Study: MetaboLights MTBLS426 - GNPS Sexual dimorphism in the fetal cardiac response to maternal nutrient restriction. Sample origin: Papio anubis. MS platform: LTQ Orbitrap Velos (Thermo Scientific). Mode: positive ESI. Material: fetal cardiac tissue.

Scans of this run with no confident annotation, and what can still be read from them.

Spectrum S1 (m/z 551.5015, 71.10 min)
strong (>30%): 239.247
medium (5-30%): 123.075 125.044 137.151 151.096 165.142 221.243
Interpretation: Ion formula C35H67O4+; adduct and structure open. This scan alone may not settle the call. Much of the strong signal is not assigned to this ion.

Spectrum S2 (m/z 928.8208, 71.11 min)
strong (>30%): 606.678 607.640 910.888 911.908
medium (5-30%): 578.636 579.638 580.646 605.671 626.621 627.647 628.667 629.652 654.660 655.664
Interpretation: Tentative composition C59H108NO6+. What was isolated is the M+2 isotope of that ion.

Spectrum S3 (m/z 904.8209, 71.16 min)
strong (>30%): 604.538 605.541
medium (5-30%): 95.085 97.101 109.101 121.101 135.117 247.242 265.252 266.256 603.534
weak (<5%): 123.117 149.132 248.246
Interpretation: Tentative composition C57H108NO6+. What was isolated is the M+2 isotope of that ion.

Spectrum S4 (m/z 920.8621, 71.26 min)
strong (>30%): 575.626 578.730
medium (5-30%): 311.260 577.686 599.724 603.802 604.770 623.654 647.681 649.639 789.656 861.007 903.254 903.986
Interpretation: Tentative composition C58H114NO6+.

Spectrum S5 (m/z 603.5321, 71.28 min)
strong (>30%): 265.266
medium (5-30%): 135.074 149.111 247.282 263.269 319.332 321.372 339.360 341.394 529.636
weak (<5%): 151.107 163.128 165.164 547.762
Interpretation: Ion formula C39H71O4+; adduct and structure open. This scan alone may not settle the call. Much of the strong signal is not assigned to this ion.

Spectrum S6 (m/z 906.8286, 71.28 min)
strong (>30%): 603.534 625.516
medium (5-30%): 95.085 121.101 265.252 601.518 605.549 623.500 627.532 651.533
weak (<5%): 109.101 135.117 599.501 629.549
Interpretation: By mass alone: 121.101 C9H13+, 95.085 C7H11+.

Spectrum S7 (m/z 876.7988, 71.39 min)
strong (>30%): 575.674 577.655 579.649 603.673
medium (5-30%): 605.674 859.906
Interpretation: Tentative composition C55H106NO6+.

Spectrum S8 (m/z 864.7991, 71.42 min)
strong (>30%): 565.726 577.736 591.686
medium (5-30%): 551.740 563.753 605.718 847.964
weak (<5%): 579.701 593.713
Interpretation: Tentative composition C54H106NO6+.
